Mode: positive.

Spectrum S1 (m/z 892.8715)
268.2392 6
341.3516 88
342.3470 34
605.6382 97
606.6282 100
Tentative composition C57H114NO5+. Observed at 29.9 min.

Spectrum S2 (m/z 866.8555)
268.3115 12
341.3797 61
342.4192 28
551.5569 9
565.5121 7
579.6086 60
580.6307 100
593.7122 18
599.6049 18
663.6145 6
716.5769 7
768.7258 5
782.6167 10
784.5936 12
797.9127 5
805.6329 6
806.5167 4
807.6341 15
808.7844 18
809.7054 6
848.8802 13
Tentative composition C55H112NO5+. Observed at 30.0 min.

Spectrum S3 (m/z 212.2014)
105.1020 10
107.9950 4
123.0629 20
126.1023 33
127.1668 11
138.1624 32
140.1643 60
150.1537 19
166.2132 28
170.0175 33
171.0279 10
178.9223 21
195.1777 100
Tentative composition C13H26NO+. Much of the strong signal is not assigned to this ion. Observed at 30.0 min.

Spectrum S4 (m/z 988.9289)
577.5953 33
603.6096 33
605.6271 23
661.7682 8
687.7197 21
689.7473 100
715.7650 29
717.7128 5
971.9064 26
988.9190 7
Tentative composition C63H122NO6+. Observed at 30.0 min.

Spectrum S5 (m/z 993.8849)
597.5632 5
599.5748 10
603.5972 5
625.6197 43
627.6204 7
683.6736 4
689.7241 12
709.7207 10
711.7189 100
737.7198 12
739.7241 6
Composition C63H118NaO6+; not identified further. A better scan would help confirm this. Observed at 30.0 min.

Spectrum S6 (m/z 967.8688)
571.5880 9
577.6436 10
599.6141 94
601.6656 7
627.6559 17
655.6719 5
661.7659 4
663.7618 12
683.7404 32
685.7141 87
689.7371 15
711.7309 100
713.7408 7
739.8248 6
Composition C61H116NaO6+; not identified further. This ion alone may not settle the call. Observed at 30.0 min.

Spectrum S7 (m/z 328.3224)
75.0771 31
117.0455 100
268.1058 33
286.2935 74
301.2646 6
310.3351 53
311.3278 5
Tentative composition C20H42NO2+. Much of the strong signal is not assigned to this ion. Observed at 30.1 min.

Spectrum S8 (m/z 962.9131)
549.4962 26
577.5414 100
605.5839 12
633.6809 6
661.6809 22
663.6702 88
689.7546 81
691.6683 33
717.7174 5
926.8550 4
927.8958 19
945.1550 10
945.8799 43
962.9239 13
Tentative composition C61H120NO6+. Observed at 30.1 min.

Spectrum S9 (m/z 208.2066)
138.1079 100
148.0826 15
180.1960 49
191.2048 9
Tentative composition C14H26N+. Much of the strong signal is not assigned to this ion. Observed at 30.2 min.

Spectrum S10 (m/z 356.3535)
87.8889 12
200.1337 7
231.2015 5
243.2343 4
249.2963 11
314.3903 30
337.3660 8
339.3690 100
Composition C22H46NO2+; not identified further. Much of the strong signal is not assigned to this ion. Observed at 30.2 min.

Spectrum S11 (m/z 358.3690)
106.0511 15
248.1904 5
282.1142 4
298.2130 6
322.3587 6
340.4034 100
Tentative composition C22H48NO2+. Observed at 30.2 min.

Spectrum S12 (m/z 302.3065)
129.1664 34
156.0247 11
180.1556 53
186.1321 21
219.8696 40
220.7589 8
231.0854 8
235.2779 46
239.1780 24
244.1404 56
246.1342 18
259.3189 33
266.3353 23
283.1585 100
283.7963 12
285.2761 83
Composition C18H40NO2+; not identified further. Much of the strong signal is not assigned to this ion. Observed at 30.2 min.

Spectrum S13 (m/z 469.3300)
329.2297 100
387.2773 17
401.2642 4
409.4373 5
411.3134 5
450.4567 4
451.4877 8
Tentative composition C28H46NaO4+. A better scan would help confirm this. Much of the strong signal is not assigned to this ion. Observed at 30.3 min.

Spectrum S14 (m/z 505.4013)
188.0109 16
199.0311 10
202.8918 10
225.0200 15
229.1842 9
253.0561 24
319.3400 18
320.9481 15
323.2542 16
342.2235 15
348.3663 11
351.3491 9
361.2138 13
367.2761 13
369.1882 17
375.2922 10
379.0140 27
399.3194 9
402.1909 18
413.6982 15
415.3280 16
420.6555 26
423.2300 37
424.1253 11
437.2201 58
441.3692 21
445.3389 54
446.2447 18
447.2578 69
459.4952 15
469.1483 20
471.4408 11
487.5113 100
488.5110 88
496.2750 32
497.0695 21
Tentative composition C30H53N2O4+. A better scan would help confirm this. Much of the strong signal is not assigned to this ion. Observed at 30.3 min.

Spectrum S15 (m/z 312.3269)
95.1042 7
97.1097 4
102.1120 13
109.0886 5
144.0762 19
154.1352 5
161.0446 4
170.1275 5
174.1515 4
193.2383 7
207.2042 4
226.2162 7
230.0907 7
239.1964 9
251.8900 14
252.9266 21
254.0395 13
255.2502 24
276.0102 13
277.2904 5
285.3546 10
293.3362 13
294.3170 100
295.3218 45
Likely formula C20H41NO ([M+H]+, ion C20H42NO+). Observed at 30.3 min.

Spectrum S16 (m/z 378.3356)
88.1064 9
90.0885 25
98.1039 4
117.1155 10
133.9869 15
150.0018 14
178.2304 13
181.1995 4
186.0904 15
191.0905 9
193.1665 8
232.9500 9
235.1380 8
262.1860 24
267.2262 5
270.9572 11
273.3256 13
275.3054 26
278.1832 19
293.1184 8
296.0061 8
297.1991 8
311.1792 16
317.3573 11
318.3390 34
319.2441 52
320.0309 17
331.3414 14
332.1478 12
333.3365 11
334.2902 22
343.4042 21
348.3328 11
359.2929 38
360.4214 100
Composition C22H45NNaO2+; not identified further. This ion alone may not settle the call. Much of the strong signal is not assigned to this ion. Observed at 30.4 min.

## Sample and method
Species: Homo sapiens
Mass spectrometer: LTQ Orbitrap Velos
Study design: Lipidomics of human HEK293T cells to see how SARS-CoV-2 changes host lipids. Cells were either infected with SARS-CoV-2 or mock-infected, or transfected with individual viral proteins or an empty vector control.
Run details: strain: HEK293T; time: 48 h; treatment: viral protein NSP10 plasmid; material: cells
Project: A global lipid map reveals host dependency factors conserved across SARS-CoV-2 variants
